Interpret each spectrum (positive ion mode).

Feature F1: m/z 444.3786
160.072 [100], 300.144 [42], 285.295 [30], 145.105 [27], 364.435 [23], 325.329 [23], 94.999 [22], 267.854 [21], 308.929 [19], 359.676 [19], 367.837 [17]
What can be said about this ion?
Best ion formula, uncertain: C24H50N3O4+. This scan alone may not settle the call. Retention time: 9.7 min.

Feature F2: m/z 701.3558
401.209 [100] = C20H34O6P+, 245.094 [38] = C11H18O4P+, 241.063 [22] = C11H14O4P+, 189.031 [14] = C7H10O4P+, 301.156 [3], 345.146 [2], 371.198 [2]
Which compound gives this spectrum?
Best ion formula, uncertain: C35H59O10P2+. Retention time: 8.5 min.

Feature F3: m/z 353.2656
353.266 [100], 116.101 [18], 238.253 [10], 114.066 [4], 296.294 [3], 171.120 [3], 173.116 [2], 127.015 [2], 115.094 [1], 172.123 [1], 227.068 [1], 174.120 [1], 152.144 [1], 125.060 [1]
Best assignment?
Best ion formula, uncertain: C19H38NaO4+. This ion alone may not settle the call. Retention time: 9.7 min.

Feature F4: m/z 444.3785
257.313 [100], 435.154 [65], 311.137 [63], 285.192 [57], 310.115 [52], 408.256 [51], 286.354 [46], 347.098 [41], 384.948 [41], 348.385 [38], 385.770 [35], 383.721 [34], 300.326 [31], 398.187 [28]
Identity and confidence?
Likely siloxane background ion. This scan alone may not settle the call. Retention time: 10.3 min.

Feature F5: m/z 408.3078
250.178 [100] = C13H25NNaO2+, 266.173 [89] = C13H25NNaO3+, 267.176 [87], 248.162 [46] = C13H23NNaO2+, 249.165 [36], 178.120 [16] = C9H17NNaO+, 221.175 [14] = C11H25O4+, 164.105 [13] = C8H15NNaO+, 206.151 [13] = C11H21NNaO+, 150.089 [10] = C7H13NNaO+, 192.136 [10] = C10H19NNaO+, 268.179 [10], 136.073 [10] = C6H11NNaO+, 94.026 [10] = C3H5NNaO+
What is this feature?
Best ion formula, uncertain: C22H43NNaO4+. This ion alone may not settle the call. Retention time: 9.7 min.

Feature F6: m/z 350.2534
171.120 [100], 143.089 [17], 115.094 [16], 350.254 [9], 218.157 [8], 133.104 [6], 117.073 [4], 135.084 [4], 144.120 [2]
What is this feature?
Ranked ion formulas (unconfirmed): C18H40NOS2+ (82% of fragment height). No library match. Retention time: 7.6 min.

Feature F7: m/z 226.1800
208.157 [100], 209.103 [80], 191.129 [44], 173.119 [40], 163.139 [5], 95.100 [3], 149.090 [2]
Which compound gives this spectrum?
The ion is C13H24NO2+. This scan alone may not settle the call. Some main peaks are unassigned, so the spectrum may be mixed. Retention time: 9.8 min.

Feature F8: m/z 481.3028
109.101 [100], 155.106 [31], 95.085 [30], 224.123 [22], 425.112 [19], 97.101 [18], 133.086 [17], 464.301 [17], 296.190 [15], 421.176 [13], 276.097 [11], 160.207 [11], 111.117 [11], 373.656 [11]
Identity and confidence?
By mass alone: 155.106 C9H15O2+, 133.086 C6H13O3+, 111.117 C8H15+, 109.101 C8H13+, 97.101 C7H13+, 95.085 C7H11+. Commonly read as 133.086 (polyethylene glycol unit), though other structures fit. Formula: undetermined. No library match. Retention time: 7.5 min.

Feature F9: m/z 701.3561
401.209 [100] = C20H34O6P+, 245.094 [38] = C11H18O4P+, 241.062 [22] = C11H14O4P+, 189.031 [14] = C7H10O4P+, 301.156 [3], 345.146 [2]
Identity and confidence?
Best ion formula, uncertain: C35H59O10P2+. Retention time: 8.7 min.

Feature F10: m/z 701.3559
227.068 [100] = C7H16O6P+, 575.350 [79] = C33H52O6P+, 363.172 [56] = C20H28O4P+, 127.015 [49] = C2H8O4P+, 401.209 [28] = C20H34O6P+, 197.057 [15] = C6H14O5P+, 307.109 [13] = C16H20O4P+, 419.234 [13] = C24H36O4P+, 359.141 [11] = C20H24O4P+, 245.094 [11] = C11H18O4P+, 179.047 [8] = C6H12O4P+, 241.062 [5] = C11H14O4P+, 189.031 [4] = C7H10O4P+, 519.286 [4]
Annotation?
Best ion formula, uncertain: C35H59O10P2+. Retention time: 8.9 min.

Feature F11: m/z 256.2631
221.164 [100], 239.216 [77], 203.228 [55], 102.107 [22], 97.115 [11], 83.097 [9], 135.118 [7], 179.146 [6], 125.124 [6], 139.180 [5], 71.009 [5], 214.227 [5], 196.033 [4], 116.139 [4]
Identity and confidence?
Best ion formula, uncertain: C16H34NO+. This scan alone may not settle the call. Some main peaks are unassigned, so the spectrum may be mixed. Retention time: 9.5 min.

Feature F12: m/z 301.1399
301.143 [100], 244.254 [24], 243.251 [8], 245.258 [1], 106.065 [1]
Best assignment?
The ion is C16H22NaO4+. This ion alone may not settle the call. Retention time: 7.3 min.

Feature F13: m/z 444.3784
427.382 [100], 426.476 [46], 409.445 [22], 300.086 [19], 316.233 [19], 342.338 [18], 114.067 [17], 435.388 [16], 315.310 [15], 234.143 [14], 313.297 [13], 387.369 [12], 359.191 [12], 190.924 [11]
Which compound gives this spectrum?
Best ion formula, uncertain: C24H50N3O4+. This scan alone may not settle the call. Some main peaks are unassigned, so the spectrum may be mixed. Retention time: 9.8 min.

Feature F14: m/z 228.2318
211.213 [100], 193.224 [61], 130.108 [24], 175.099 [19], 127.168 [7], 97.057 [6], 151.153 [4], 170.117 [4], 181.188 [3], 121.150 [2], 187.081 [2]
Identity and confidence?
Best ion formula, uncertain: C14H30NO+. This scan alone may not settle the call. Some main peaks are unassigned, so the spectrum may be mixed. Retention time: 7.5 min.

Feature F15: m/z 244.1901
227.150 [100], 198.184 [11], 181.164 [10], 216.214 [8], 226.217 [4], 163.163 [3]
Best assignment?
The ion is C13H26NO3+. This scan alone may not settle the call. Retention time: 10.3 min.

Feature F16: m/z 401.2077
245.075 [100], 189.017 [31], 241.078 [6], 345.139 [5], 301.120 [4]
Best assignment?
Best ion formula, uncertain: C22H34KO4+. This ion alone may not settle the call. Some main peaks are unassigned, so the spectrum may be mixed. Retention time: 8.5 min.

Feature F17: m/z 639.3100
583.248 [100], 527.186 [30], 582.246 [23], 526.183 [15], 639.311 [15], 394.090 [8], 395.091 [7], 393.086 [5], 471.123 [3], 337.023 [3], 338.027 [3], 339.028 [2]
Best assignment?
Mass differences fit C4H8 to 583.248. Ranked ion formulas (unconfirmed): C31H47N2O12+ (62% of fragment height). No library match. Retention time: 8.0 min.

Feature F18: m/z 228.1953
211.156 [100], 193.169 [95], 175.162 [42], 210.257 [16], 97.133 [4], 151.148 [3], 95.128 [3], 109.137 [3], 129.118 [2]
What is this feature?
Best ion formula, uncertain: C13H26NO2+. This scan alone may not settle the call. Some main peaks are unassigned, so the spectrum may be mixed. Retention time: 10.3 min.

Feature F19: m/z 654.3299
581.243 [100] = C29H43O8P2+, 525.174 [46], 637.305 [37] = C33H51O8P2+, 469.092 [13], 393.087 [12] = C15H23O8P2+, 354.437 [6], 216.041 [6], 352.759 [6], 386.058 [5], 148.083 [5], 640.240 [5], 569.358 [5]
Identity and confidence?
Best ion formula, uncertain: C33H54NO8P2+. Retention time: 8.0 min.
Structure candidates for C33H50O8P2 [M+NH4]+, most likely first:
0.33 CC(C)(C)c1ccc(OP2(=O)OCC3(CO2)COP(=O)(Oc2ccc(C(C)(C)C)cc2C(C)(C)C)OC3)c(C(C)(C)C)c1
0.67 something else

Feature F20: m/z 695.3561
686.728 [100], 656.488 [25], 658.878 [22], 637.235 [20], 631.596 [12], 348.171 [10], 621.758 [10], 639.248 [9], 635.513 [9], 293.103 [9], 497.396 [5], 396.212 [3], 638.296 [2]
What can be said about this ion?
Best ion formula, uncertain: C35H57N2O8P2+. This ion alone may not settle the call. Some main peaks are unassigned, so the spectrum may be mixed. Retention time: 8.0 min.

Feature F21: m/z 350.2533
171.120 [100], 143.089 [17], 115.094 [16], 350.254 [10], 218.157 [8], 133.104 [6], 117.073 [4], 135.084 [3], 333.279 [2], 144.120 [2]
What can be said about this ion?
Ranked ion formulas (unconfirmed): C18H40NOS2+ (78% of fragment height). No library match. Retention time: 7.3 min.

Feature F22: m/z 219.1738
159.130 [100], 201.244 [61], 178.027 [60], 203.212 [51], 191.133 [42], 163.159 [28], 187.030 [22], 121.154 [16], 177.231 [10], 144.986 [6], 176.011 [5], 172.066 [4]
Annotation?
Best ion formula, uncertain: C15H23O+. This scan alone may not settle the call. Some main peaks are unassigned, so the spectrum may be mixed. Retention time: 9.4 min.

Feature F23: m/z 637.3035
581.242 [100] = C29H43O8P2+, 525.180 [38] = C25H35O8P2+, 393.086 [16] = C15H23O8P2+, 637.305 [12] = C33H51O8P2+ (precursor), 337.024 [7] = C11H15O8P2+, 469.117 [4] = C21H27O8P2+
What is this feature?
Best ion formula, uncertain: C33H51O8P2+. This ion alone may not settle the call. Retention time: 7.9 min.

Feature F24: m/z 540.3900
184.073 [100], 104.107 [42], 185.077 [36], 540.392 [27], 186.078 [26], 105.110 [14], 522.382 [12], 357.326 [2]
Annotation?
Mass differences fit H2O to 522.382. By mass alone: 104.107 C5H14NO+. Commonly read as 104.107 (choline), though other structures fit. Formula: undetermined. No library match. Retention time: 10.0 min.

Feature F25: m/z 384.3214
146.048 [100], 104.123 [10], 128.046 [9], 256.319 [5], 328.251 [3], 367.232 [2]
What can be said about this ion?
The ion is C21H42N3O3+. This scan alone may not settle the call. Retention time: 10.1 min.

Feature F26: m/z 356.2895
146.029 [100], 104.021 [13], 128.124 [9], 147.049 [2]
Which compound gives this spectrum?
The ion is C19H38N3O3+. This scan alone may not settle the call. Retention time: 8.2 min.

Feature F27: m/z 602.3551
602.356 [100] = C34H49N3NaO5+ (precursor), 166.022 [22] = C4H5N3NaO3+, 384.189 [20] = C19H27N3NaO4+, 219.174 [14] = C15H23O+ from *Cc1cc(C(C)(C)C)c(O)c(C(C)(C)C)c1, 544.297 [6], 241.156 [2] = C15H22NaO+, 496.328 [1] = C31H43N3NaO+
Which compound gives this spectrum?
[M+Na]+ of C34H49N3O5, probably Cn1c(=O)n(Cc2cc(C(C)(C)C)c(O)c(C(C)(C)C)c2)c(=O)n(Cc2cc(C(C)(C)C)c(O)c(C(C)(C)C)c2)c1=O. Class: Benzene and substituted derivatives. Retention time: 9.3 min.
Structure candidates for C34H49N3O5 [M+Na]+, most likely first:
0.77 Cn1c(=O)n(Cc2cc(C(C)(C)C)c(O)c(C(C)(C)C)c2)c(=O)n(Cc2cc(C(C)(C)C)c(O)c(C(C)(C)C)c2)c1=O
0.23 something else

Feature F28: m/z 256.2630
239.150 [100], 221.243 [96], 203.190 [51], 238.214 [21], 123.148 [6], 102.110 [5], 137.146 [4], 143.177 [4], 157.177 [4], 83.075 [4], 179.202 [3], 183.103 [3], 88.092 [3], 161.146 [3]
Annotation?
Best ion formula, uncertain: C16H34NO+. This scan alone may not settle the call. Some main peaks are unassigned, so the spectrum may be mixed. Retention time: 9.7 min.

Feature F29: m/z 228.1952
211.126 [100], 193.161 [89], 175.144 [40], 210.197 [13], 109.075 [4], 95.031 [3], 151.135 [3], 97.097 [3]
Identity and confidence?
Best ion formula, uncertain: C13H26NO2+. Some main peaks are unassigned, so the spectrum may be mixed. Retention time: 9.9 min.

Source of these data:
Sample origin: Homo sapiens
MS platform: LTQ Velos ETD
Material: cerebrospinal fluid
Method: lipidomics LC-MS/MS positive mode
Clinical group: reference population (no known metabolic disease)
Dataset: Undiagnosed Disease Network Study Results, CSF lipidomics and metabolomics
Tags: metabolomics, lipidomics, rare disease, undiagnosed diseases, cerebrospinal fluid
